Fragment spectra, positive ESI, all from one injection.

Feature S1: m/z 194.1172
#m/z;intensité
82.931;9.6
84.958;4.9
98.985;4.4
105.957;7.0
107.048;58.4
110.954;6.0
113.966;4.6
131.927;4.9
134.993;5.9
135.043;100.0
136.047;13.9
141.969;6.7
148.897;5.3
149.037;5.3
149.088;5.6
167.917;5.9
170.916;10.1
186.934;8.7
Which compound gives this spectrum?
Ion formula C11H16NO2+; adduct and structure open. A better scan would help confirm this. Elutes at 0.9 min.

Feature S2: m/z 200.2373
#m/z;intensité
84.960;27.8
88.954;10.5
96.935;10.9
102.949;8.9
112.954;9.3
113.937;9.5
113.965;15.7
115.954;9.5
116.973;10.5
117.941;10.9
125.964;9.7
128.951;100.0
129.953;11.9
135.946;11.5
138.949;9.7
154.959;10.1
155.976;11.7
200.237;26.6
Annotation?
Ion formula probably C13H30N+. Much of the strong signal is not assigned to this ion. Elutes at 1.0 min.

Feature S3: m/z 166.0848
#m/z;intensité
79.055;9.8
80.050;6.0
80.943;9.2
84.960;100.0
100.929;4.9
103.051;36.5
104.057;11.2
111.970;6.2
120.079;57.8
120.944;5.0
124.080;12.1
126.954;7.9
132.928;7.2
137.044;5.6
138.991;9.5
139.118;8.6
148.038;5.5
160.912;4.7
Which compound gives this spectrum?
Precursor loses CH2O2 to 120.079. Elutes at 1.1 min.

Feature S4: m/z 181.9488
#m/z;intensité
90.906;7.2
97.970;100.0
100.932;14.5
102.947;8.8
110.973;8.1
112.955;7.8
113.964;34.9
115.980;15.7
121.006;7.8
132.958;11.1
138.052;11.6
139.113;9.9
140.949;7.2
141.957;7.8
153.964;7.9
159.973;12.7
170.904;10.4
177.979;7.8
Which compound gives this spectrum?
Reads as inorganic or metal-containing ion. (p = 0.65). Elutes at 1.1 min.

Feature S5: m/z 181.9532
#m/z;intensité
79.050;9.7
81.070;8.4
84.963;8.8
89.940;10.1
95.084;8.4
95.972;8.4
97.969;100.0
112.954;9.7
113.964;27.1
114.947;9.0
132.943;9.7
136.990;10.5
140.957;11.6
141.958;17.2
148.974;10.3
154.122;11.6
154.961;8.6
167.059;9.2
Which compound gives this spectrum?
Reads as inorganic or metal-containing ion. (p = 0.65). Elutes at 1.2 min.

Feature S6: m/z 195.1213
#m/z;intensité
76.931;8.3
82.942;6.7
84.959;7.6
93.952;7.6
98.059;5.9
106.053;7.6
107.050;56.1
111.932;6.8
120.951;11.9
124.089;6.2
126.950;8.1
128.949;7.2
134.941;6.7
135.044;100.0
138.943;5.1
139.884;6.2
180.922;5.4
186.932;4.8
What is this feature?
Ion formula probably C11H16NO2+. What was isolated is the M+1 isotope of that ion. (p = 0.86). Elutes at 1.5 min.

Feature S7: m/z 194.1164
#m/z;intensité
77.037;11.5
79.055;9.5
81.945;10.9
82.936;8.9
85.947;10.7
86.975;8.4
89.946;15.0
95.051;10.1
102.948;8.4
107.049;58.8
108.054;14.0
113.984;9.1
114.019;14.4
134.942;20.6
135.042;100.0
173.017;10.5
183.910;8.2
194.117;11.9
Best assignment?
Ion formula probably C11H16NO2+. A better scan would help confirm this. Much of the strong signal is not assigned to this ion. Elutes at 1.7 min.

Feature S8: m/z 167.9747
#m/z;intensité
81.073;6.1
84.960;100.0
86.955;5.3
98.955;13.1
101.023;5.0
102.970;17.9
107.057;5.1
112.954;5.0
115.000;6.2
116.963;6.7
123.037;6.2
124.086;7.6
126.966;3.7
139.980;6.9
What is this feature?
Reads as inorganic or metal-containing ion. (p = 0.65). Elutes at 2.0 min.

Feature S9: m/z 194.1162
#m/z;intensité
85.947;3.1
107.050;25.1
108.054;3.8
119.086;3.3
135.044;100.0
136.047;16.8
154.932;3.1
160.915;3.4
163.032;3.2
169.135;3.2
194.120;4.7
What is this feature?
Precursor loses C3H9N to 135.044. Small ions: 107.050 C7H7O+. Elutes at 2.2 min.

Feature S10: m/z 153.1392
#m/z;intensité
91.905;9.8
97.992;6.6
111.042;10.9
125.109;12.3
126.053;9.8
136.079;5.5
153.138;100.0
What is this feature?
Ion formula C9H17N2+; adduct and structure open. A better scan would help confirm this. Elutes at 2.3 min.

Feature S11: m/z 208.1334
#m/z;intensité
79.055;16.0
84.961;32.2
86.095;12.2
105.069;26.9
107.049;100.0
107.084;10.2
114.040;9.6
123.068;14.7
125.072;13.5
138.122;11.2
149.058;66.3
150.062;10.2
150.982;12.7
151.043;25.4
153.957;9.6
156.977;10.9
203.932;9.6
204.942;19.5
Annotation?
Ion formula C12H18NO2+; adduct and structure open. Elutes at 2.3 min.

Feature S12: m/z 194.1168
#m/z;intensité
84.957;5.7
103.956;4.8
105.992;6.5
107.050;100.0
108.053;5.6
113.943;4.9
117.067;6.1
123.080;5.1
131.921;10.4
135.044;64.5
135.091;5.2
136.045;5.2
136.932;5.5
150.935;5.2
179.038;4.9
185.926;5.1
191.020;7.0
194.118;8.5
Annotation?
Ion formula C11H16NO2+; adduct and structure open. A better scan would help confirm this. (p = 0.97). Elutes at 2.8 min.
Peak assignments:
107.050 C7H7O+ (loss of C4H9NO)
123.080 C8H11O+ (loss of C3H5NO)
135.044 C8H7O2+ (loss of C3H9N)
194.118 C11H16NO2+ (precursor)

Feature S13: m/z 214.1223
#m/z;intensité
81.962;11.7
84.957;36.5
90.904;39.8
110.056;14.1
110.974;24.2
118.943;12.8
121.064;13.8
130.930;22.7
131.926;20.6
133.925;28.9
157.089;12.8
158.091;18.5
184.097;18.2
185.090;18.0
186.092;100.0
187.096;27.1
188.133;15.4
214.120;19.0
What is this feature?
Likely formula C14H15NO ([M+H]+, ion C14H16NO+). Much of the strong signal is not assigned to this ion. Elutes at 2.9 min.

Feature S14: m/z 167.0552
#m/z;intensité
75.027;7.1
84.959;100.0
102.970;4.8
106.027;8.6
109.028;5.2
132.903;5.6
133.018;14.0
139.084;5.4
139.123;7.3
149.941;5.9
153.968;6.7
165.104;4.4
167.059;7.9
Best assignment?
Ion formula probably C5H11O6+. A better scan would help confirm this. Much of the strong signal is not assigned to this ion. Elutes at 2.9 min.

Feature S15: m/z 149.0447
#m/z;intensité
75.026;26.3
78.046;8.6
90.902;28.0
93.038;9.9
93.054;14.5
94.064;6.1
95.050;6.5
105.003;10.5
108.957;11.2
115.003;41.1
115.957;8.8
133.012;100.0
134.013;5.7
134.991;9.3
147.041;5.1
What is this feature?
Probably not a sample metabolite as such: aluminium adduct ion, AlC4H12NOS+. (p = 0.57). Elutes at 2.9 min.

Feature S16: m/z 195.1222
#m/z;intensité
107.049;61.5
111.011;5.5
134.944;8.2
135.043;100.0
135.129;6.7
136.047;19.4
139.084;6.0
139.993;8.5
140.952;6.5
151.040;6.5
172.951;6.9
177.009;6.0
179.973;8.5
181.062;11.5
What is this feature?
Ion formula probably C11H16NO2+. What was isolated is the M+1 isotope of that ion. (p = 0.82). Elutes at 3.4 min.

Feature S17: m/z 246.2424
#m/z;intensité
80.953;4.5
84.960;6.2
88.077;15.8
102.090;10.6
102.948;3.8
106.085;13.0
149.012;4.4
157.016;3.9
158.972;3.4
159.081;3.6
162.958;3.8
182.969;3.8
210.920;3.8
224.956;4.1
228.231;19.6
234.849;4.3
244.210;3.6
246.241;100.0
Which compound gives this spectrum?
Ion formula C14H32NO2+; adduct and structure open. Elutes at 3.7 min.

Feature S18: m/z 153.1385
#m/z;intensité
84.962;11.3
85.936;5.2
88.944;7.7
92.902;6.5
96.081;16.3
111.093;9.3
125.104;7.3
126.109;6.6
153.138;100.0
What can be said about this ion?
Ion formula C9H17N2+; adduct and structure open. Elutes at 3.7 min.

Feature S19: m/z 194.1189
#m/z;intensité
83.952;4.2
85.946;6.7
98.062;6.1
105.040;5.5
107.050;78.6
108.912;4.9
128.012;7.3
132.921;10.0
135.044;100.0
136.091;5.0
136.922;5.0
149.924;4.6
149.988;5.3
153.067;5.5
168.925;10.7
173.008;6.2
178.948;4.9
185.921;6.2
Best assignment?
Ion formula probably C11H16NO2+. A better scan would help confirm this. (p = 0.83). Elutes at 3.9 min.
Chance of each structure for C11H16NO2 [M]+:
(4-carboxyphenyl)methyl-trimethylazanium, C[N+](C)(C)Cc1ccc(C(=O)O)cc1, p=0.10
something else, p=0.90
Peak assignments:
107.050 C7H7O+ (loss of C4H9NO)
135.044 C8H7O2+ (loss of C3H9N)

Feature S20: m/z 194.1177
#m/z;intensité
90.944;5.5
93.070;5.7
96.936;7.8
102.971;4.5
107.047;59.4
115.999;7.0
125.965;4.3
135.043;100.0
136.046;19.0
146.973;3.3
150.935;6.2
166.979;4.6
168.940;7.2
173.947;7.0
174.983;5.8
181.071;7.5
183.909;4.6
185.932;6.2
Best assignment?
Ion formula C11H16NO2+; adduct and structure open. A better scan would help confirm this. Elutes at 4.3 min.

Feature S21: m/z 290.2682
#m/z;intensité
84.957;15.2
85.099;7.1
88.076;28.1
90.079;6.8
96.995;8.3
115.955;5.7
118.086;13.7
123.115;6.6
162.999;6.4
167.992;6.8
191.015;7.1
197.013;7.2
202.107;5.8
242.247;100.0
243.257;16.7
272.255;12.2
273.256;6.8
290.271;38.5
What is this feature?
Ion formula probably C16H36NO3+. (p = 0.86). Elutes at 4.5 min.
Peak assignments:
88.076 C4H10NO+
118.086 C5H12NO2+ (loss of C11H24O)
242.247 C15H32NO+ (loss of CH4O2)
290.271 C16H36NO3+ (precursor)

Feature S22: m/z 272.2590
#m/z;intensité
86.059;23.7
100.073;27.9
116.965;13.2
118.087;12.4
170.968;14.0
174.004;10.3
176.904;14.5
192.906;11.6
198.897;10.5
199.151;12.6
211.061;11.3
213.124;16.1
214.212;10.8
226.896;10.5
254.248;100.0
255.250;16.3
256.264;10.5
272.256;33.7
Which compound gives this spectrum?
Ion formula C16H34NO2+; adduct and structure open. Elutes at 4.6 min.

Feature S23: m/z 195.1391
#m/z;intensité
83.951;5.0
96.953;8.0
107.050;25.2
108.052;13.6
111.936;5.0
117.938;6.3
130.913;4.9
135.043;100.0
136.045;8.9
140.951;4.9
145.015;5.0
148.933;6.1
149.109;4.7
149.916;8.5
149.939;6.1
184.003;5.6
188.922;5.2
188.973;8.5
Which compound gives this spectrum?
Ion formula probably C12H19O2+. A better scan would help confirm this. Much of the strong signal is not assigned to this ion. Elutes at 4.7 min.

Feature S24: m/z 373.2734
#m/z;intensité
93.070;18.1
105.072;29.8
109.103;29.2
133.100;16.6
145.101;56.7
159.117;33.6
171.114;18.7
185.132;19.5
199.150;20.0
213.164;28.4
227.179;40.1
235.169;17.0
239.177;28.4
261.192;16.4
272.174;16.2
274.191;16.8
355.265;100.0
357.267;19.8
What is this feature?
Ion formula C24H37O3+; adduct and structure open. Elutes at 4.9 min.

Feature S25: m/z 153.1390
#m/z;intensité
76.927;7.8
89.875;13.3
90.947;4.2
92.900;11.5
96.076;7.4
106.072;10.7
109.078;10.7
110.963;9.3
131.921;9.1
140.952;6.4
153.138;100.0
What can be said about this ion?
Ion formula probably C9H17N2+. Elutes at 5.0 min.

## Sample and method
Mass spectrometer: maXis
Run type: blank
Method: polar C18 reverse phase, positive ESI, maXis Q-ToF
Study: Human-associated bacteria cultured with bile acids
